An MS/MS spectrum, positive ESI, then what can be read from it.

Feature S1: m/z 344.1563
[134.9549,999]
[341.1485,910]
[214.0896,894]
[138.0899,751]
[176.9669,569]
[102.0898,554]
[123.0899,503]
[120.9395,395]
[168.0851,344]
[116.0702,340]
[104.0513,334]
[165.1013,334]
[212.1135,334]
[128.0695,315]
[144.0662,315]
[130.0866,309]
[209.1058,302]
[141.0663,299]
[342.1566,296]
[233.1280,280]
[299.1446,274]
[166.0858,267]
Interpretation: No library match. Formula: undetermined. Neutral losses: C5H8O4 to 212.1135. Fragments with one fitting formula: 116.0702 C5H10NO2+. tR 2.0 min.

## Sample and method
Organism or sample type: Photorhabdus or Xenorhabdus
MS platform: impact
Study design: A screen of 114 Photorhabdus and Xenorhabdus strains from Thailand, each extracted with methanol after growth in two different media. The aim is to profile the secondary metabolites of the strains.
Preparation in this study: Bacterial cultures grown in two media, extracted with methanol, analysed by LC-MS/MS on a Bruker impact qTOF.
Extract: methanol
Method: Bruker impact qTOF LC-MS/MS
Material: bacterial culture extract
Dataset: PhotoXeno Thai screen
